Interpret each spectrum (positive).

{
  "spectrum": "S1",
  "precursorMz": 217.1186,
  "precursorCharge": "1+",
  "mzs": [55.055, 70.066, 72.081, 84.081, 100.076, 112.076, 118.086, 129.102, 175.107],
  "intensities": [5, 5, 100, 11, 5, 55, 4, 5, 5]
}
Likely 2,5-Bis(acetylamino)pentanoic acid, CC(=O)NCCCC(NC(C)=O)C(=O)O or a close isomer (C9H16N2O4, [M+H]+). RT 0.4 min.
Ranked candidates for C9H16N2O4 [M+H]+: 2,5-Bis(acetylamino)pentanoic acid, CC(=O)NCCCC(NC(C)=O)C(=O)O: 40% | other: 60%

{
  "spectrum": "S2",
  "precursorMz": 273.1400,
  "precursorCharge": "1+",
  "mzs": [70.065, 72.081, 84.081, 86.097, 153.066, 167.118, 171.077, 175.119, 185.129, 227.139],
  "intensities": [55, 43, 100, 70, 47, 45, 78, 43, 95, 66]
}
Fragments with one fitting formula: 86.097 C5H12N+, 84.081 C5H10N+, 70.065 C4H8N+. Formula: undetermined. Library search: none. RT 0.6 min.

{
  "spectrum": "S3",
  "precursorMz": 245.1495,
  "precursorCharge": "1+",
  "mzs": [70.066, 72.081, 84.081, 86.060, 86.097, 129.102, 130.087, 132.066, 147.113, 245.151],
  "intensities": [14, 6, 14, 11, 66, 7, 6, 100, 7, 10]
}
[M+H]+ of C11H20N2O4; a weak lead is CC(C)CC(N)C(=O)N1CC(O)CC1C(=O)O or something close to it. RT 0.4 min.
Ranked candidates for C11H20N2O4 [M+H]+: CC(C)CC(N)C(=O)N1CC(O)CC1C(=O)O: 67% | isoleucyl-hydroxyproline, CCC(C)C(N)C(=O)N1CC(O)CC1C(=O)O: 13% | other: 20%

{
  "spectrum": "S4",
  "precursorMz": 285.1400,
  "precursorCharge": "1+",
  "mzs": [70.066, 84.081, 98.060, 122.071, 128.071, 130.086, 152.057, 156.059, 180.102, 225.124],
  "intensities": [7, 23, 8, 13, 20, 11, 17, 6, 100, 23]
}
Fragments with one fitting formula: 128.071 C6H10NO2+, 122.071 C6H8N3+, 84.081 C5H10N+. Formula: undetermined. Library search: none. RT 0.4 min.

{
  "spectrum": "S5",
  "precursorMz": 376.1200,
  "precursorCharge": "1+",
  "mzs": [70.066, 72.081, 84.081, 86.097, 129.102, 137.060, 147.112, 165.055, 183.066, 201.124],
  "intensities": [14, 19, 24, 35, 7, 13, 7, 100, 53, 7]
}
Fragments with one fitting formula: 86.097 C5H12N+, 84.081 C5H10N+, 72.081 C4H10N+. Formula: undetermined. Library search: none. RT 0.6 min.

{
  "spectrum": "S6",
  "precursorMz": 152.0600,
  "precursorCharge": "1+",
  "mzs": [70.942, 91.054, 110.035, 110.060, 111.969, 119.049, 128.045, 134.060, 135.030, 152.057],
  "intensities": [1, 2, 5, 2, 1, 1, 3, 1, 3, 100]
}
Fragments with one fitting formula: 110.060 C6H8NO+, 91.054 C7H7+. Formula: undetermined. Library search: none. RT 0.5 min.

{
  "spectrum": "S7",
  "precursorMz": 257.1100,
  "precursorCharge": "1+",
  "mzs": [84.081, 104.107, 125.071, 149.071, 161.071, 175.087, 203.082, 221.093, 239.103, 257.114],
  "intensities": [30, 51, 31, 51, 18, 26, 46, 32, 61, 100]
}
Fragments with one fitting formula: 104.107 C5H14NO+, 84.081 C5H10N+. Formula: undetermined. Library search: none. RT 0.5 min.

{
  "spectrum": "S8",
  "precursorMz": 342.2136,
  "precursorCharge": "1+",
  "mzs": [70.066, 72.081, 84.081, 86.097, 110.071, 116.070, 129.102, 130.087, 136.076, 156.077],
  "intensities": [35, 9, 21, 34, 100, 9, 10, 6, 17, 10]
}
Best ion formula, uncertain: C15H28N5O4+. Another ion of the same compound would help confirm this. RT 0.6 min.

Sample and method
Source: Mus musculus
Mass spectrometer: Q Exactive
Study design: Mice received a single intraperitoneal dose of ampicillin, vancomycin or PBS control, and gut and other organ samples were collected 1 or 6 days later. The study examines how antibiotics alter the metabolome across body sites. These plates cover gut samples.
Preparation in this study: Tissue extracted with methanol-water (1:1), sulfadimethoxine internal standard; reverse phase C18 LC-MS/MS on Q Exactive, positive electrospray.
Sample metadata: extract: methanol-water (1:1); method: reverse phase C18, positive ESI, Q Exactive
Data set: ABX 3D Mouse Plates 1-16
Keywords: 3DMouse
Accession: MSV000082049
